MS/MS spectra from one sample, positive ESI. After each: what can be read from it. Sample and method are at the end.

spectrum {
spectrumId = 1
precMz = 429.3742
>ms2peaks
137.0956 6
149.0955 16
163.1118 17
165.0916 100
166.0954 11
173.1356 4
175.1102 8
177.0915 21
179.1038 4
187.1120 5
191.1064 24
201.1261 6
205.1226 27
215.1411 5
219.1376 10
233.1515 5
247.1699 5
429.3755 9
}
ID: Likely formula C29H48O2 ([M+H]+, ion C29H49O2+). Class: Prenol lipids. Retention 15.4 min.
Structure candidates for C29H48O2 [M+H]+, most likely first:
C=C(C)CCCC(C)CCCC(C)CCCC1(C)CCc2c(C)c(O)c(C)c(C)c2O1: 0.30
C=C(C)C(CCC(C)CCCC(C)C)CCC1(C)CCc2c(C)c(O)c(C)c(C)c2O1: 0.03
other: 0.67
Assigned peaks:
m/z 137.0956 C9H13O+
m/z 149.0955 C10H13O+
m/z 163.1118 C11H15O+
m/z 165.0916 C10H13O2+
m/z 177.0915 C11H13O2+
m/z 187.1120 C13H15O+
m/z 191.1064 C12H15O2+
m/z 205.1226 C13H17O2+
m/z 219.1376 C14H19O2+
m/z 247.1699 C16H23O2+
m/z 429.3755 C29H49O2+ precursor

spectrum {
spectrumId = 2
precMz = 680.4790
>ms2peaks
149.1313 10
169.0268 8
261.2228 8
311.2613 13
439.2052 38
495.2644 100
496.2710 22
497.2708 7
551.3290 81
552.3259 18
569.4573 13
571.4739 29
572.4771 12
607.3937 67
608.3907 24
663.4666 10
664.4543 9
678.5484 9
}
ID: Tentatively Tris(2,4-di-tert-butylphenyl)phosphate, CC(C)(C)c1ccc(OP(=O)(Oc2ccc(C(C)(C)C)cc2C(C)(C)C)Oc2ccc(C(C)(C)C)cc2C(C)(C)C)c(C(C)(C)C)c1 (C42H63O4P, [M+NH4]+). Class: Organic phosphoric acids and derivatives. Retention 15.6 min.
Structure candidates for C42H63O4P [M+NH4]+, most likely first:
Tris(2,4-di-tert-butylphenyl)phosphate, CC(C)(C)c1ccc(OP(=O)(Oc2ccc(C(C)(C)C)cc2C(C)(C)C)Oc2ccc(C(C)(C)C)cc2C(C)(C)C)c(C(C)(C)C)c1: 0.68
other: 0.32
Assigned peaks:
m/z 311.2613 C22H33N+•
m/z 439.2052 C26H32O4P+
m/z 495.2644 C30H40O4P+
m/z 551.3290 C34H48O4P+
m/z 552.3259 C33H47NO4P+
m/z 607.3937 C38H56O4P+ (C4H11N lost)

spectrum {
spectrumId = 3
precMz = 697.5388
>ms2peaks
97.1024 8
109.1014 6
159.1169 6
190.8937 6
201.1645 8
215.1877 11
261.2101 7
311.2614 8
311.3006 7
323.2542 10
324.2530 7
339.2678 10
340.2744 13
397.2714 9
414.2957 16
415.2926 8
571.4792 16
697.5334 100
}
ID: Ion formula probably C42H74NaO6+. A better scan would help confirm this. Retention 15.1 min.

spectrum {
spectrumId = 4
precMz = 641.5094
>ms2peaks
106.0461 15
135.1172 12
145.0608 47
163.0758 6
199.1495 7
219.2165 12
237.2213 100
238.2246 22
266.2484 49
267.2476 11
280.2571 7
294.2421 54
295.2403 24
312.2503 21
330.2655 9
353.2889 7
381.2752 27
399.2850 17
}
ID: Likely formula C36H68N2O7 ([M+H]+, ion C36H69N2O7+). Class: Carboxylic acids and derivatives. Retention 15.6 min.
Structure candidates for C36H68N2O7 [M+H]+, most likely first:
Topostin D (D640), CCCCCCCCCCCCCC(CC(=O)NCC(=O)NC(CO)C(=O)O)OC(=O)CCCCCCCCCCCC(C)C: 0.21
CC(C)CCCCCCCCCCCC(=O)OC(CCCCCCCCCCC(C)C)CC(=O)NCC(=O)NC(CO)C(=O)O: 0.20
NAGlySer 15:0/16:0, CCCCCCCCCCCCCCC(=O)OC(CCCCCCCC)CCCCCCC(=O)NCC(=O)NC(CO)C(=O)O: 0.13
other: 0.46
Assigned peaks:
m/z 135.1172 C10H15+
m/z 145.0608 C5H9N2O3+
m/z 163.0758 C10H11O2+
m/z 237.2213 C16H29O+
m/z 266.2484 C17H32NO+
m/z 294.2421 C18H32NO2+
m/z 330.2655 C18H36NO4+
m/z 381.2752 C21H37N2O4+
m/z 399.2850 C21H39N2O5+

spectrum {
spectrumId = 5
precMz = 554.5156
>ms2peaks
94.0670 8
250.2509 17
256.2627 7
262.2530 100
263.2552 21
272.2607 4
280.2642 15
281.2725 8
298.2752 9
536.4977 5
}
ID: Tentatively the lipid Cer 34:1;O3 (C34H67NO4, [M+H]+). A better scan would help confirm this. Retention 15.7 min.
Assigned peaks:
m/z 256.2627 C16H34NO+
m/z 262.2530 C18H32N+
m/z 280.2642 C18H34NO+
m/z 298.2752 C18H36NO2+

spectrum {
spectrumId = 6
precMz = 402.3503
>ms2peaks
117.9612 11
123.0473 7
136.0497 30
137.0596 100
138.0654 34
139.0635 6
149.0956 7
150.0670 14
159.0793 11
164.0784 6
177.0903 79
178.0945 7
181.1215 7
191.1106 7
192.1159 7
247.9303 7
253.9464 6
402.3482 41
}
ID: Small ions: 136.0497 C6H6N3O+. Retention 15.6 min.

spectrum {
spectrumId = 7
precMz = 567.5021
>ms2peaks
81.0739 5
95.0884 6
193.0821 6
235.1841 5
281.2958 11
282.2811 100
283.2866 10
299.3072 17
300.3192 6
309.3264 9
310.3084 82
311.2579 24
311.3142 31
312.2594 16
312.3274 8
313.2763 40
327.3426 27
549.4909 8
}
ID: Composition C35H67O5+; not identified further. Some main peaks are unassigned, so the spectrum may be mixed. Retention 15.4 min.

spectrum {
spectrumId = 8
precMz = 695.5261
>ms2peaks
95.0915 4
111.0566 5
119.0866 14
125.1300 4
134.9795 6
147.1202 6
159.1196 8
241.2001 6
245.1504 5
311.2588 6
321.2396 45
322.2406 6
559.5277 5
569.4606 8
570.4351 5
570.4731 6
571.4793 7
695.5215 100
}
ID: Ion formula probably C42H72NaO6+. This ion alone may not settle the call. Retention 15.3 min.

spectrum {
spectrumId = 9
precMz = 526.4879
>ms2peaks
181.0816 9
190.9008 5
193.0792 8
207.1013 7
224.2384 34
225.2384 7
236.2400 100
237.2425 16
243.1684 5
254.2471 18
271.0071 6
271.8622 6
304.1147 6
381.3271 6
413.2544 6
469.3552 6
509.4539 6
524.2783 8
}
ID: Ion formula probably C32H64NO4+. A better scan would help confirm this. Some main peaks are unassigned, so the spectrum may be mixed. Retention 15.2 min.

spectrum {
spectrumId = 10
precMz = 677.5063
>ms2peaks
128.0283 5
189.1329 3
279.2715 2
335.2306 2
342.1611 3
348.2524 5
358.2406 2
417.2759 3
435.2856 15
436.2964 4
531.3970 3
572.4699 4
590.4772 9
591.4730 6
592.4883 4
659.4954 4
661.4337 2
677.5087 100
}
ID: Ion formula probably C37H70N2NaO7+. A better scan would help confirm this. Retention 16.0 min.

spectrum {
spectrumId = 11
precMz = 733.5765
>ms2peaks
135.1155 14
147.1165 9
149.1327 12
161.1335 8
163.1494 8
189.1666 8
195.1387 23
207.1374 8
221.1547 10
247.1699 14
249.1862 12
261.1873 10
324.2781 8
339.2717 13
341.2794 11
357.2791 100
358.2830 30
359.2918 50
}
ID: Ion formula probably C48H77O5+. A better scan would help confirm this. Retention 15.2 min.
Assigned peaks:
m/z 147.1165 C11H15+
m/z 149.1327 C11H17+
m/z 195.1387 C12H19O2+
m/z 207.1374 C13H19O2+
m/z 221.1547 C14H21O2+
m/z 247.1699 C16H23O2+
m/z 249.1862 C16H25O2+
m/z 357.2791 C24H37O2+

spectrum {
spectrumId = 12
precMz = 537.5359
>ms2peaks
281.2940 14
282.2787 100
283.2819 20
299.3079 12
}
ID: [M+H]+ of C34H68N2O2; a weak lead is N-[2-(hexadecanoylamino)ethyl]hexadecanamide, CCCCCCCCCCCCCCCC(=O)NCCNC(=O)CCCCCCCCCCCCCCC or something close to it. Retention 15.2 min.
Structure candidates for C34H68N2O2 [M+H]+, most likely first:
N-[2-(hexadecanoylamino)ethyl]hexadecanamide, CCCCCCCCCCCCCCCC(=O)NCCNC(=O)CCCCCCCCCCCCCCC: 0.50
other: 0.50
Assigned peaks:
m/z 281.2940 C18H37N2+
m/z 282.2787 C18H36NO+

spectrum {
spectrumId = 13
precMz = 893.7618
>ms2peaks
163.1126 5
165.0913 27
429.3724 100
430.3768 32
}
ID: Composition C58H101O6+; not identified further. A better scan would help confirm this. Retention 15.5 min.
Assigned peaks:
m/z 163.1126 C11H15O+
m/z 165.0913 C10H13O2+
m/z 429.3724 C29H49O2+

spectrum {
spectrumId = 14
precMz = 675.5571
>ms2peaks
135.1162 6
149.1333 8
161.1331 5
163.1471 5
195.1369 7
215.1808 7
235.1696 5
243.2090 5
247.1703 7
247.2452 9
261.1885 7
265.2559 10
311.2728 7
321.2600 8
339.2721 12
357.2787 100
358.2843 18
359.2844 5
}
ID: Ion formula probably C42H75O6+. This ion alone may not settle the call. Retention 15.1 min.
Assigned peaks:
m/z 135.1162 C10H15+
m/z 149.1333 C11H17+
m/z 161.1331 C12H17+
m/z 235.1696 C15H23O2+
m/z 247.1703 C16H23O2+
m/z 311.2728 C23H35+
m/z 357.2787 C24H37O2+

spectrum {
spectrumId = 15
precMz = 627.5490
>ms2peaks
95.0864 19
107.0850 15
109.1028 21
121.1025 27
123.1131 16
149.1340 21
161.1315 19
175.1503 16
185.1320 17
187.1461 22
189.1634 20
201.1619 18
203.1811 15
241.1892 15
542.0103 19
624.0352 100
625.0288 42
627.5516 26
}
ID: Small ions: 107.0850 C8H11+. Retention 15.7 min.

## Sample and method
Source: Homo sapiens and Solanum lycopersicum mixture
MS platform: maXis
Preparation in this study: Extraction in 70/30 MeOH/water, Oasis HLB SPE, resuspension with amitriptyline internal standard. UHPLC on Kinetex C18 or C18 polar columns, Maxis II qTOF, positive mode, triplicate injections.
Extract: 70/30 methanol/water, SPE Oasis HLB
Material: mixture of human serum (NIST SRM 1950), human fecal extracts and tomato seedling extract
Serum percent: 0
Study: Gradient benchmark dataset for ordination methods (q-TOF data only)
